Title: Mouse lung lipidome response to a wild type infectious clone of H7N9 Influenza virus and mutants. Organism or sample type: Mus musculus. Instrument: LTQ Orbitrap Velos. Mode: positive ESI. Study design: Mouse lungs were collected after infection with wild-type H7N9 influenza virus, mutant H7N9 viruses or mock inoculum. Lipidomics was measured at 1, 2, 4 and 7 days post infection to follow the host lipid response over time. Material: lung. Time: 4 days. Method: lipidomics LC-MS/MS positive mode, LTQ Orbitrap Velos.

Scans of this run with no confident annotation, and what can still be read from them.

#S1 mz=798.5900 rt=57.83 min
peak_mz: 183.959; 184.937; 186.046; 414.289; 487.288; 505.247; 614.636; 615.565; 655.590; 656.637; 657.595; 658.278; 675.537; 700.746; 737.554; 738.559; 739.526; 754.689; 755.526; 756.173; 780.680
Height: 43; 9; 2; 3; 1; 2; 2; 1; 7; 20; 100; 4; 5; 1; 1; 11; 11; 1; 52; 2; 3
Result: Ion formula probably C45H83NO8P+. What was isolated is the M+2 isotope of that ion.

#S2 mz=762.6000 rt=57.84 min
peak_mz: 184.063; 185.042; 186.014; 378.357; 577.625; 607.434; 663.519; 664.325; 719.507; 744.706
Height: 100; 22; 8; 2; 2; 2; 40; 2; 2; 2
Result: Ion formula probably C42H85NO8P+.

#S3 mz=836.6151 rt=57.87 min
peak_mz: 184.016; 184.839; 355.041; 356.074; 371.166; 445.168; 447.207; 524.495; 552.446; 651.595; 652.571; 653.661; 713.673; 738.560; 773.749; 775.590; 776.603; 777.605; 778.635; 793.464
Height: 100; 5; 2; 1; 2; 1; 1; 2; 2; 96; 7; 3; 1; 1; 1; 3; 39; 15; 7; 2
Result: A weak lead: PC 38:2, C46H88NO8P, [M+Na]+. This ion alone may not settle the call.

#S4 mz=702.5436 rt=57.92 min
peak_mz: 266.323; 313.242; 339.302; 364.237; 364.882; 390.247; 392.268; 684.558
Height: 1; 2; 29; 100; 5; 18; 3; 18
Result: The ion is C39H77NO7P+. Class: Glycerophospholipids. A better scan would help confirm this.

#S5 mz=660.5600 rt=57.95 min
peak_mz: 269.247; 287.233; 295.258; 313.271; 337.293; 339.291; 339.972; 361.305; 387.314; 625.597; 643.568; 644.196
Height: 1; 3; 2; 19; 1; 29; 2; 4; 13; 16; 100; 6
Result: Ion formula probably C41H74NO5+. A better scan would help confirm this. Some main peaks are unassigned, so the spectrum may be mixed.

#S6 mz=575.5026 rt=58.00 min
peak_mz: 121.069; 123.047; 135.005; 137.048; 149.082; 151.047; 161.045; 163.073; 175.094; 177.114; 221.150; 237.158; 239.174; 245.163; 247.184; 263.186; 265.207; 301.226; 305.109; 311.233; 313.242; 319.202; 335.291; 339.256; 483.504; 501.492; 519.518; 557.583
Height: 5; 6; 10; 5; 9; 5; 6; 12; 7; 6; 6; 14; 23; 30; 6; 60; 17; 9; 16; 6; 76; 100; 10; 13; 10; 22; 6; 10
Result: The ion is C37H67O4+. A better scan would help confirm this. Some main peaks are unassigned, so the spectrum may be mixed.

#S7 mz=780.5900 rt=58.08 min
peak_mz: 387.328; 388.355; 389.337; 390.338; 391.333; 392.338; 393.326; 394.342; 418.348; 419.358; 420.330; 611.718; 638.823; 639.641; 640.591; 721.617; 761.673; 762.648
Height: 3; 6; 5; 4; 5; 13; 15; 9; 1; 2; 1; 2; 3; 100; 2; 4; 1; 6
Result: The ion is C45H83NO7P+. A better scan would help confirm this. Some main peaks are unassigned, so the spectrum may be mixed.

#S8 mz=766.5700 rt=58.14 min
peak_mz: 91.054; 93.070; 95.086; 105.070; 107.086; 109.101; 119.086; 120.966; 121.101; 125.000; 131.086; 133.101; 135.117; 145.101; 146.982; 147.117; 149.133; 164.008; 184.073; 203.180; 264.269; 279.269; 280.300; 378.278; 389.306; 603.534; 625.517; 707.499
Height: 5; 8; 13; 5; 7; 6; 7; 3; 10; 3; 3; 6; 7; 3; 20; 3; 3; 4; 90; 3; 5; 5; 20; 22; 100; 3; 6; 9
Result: Ion formula probably C44H81NO7P+. A better scan would help confirm this.
Annotated peaks: 91.054 = C7H7+; 93.070 = C7H9+; 95.086 = C7H11+; 105.070 = C8H9+; 107.086 = C8H11+; 109.101 = C8H13+; 119.086 = C9H11+; 121.101 = C9H13+; 133.101 = C10H13+; 135.117 = C10H15+; 184.073 = C5H15NO4P+; 264.269 = C18H34N+; 279.269 = C19H35O+; 280.300 = C19H38N+; 378.278 = C19H41NO4P+; 389.306 = C25H41O3+; 625.517 = C34H74O7P+ (C10H7N lost); 707.499 = C41H72O7P+ (C3H9N lost)

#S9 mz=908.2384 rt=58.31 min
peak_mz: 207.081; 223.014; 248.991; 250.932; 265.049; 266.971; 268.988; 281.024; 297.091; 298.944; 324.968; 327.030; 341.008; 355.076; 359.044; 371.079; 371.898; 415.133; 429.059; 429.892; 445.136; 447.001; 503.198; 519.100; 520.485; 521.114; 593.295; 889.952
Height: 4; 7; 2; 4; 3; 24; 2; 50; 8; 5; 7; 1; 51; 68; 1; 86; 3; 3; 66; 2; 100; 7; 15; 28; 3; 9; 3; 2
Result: Likely siloxane background ion. A better scan would help confirm this.

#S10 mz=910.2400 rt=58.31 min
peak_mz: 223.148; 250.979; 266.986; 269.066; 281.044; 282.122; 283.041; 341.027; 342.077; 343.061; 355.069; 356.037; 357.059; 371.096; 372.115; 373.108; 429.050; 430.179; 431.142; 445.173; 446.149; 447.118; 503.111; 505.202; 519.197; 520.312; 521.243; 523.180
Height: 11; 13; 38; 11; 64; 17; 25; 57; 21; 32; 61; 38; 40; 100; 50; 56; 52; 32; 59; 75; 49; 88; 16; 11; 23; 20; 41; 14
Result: Likely siloxane background ion. A better scan would help confirm this.

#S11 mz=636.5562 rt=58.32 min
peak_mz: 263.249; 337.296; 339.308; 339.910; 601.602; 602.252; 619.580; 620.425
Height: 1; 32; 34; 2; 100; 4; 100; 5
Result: The ion is C39H74NO5+. A better scan would help confirm this. Some main peaks are unassigned, so the spectrum may be mixed.

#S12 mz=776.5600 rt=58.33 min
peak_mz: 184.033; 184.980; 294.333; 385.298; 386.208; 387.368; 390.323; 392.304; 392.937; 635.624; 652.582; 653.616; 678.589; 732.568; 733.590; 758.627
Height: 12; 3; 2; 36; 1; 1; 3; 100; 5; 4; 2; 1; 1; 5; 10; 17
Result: Ion formula probably C45H79NO7P+. A better scan would help confirm this.
Annotated peaks: 385.298 = C25H39NO2+•; 732.568 = C44H79NO5P+ (CO2 lost)

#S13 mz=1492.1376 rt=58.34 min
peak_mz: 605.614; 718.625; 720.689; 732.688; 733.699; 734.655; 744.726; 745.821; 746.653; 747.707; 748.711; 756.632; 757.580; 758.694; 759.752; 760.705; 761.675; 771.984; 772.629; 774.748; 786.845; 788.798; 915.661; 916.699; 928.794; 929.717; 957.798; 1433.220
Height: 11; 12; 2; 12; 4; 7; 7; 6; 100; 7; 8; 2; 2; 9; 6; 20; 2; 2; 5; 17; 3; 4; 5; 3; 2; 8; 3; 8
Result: Ion formula probably C82H161N2O16P2+. This ion alone may not settle the call. Some main peaks are unassigned, so the spectrum may be mixed.

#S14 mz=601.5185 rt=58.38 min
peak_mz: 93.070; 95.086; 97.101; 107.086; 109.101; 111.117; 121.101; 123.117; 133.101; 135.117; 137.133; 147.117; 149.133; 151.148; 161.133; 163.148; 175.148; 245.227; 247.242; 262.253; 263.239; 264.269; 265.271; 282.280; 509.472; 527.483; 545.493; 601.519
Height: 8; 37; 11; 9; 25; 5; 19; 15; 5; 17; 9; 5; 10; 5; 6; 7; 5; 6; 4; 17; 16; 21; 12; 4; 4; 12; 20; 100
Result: Likely formula C39H70O5 ([M+H-H2O]+, ion C39H69O4+).
Annotated peaks: 93.070 = C7H9+; 95.086 = C7H11+; 97.101 = C7H13+; 107.086 = C8H11+; 109.101 = C8H13+; 111.117 = C8H15+; 121.101 = C9H13+; 123.117 = C9H15+; 133.101 = C10H13+; 135.117 = C10H15+; 137.133 = C10H17+; 147.117 = C11H15+; 149.133 = C11H17+; 151.148 = C11H19+; 161.133 = C12H17+; 163.148 = C12H19+; 175.148 = C13H19+; 245.227 = C18H29+; 247.242 = C18H31+; 509.472 = C36H61O+ (C3H8O3 lost); 527.483 = C36H63O2+ (C3H6O2 lost); 545.493 = C36H65O3+ (C3H4O lost); 601.519 = C39H69O4+ precursor

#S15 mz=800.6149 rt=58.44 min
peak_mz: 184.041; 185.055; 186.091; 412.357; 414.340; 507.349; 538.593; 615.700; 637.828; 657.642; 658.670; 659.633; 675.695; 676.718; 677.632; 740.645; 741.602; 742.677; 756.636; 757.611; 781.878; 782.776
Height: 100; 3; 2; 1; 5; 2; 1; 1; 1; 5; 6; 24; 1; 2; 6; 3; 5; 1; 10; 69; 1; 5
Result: A weak lead: PE 40:2, C45H86NO8P, [M+H]+.
Annotated peaks: 184.041 = C11H6NO2+; 657.642 = C41H85O5+ (C4H2NO3P lost); 659.633 = C44H83O3+ (CH4NO5P lost); 757.611 = C44H86O7P+ (HNCO lost)
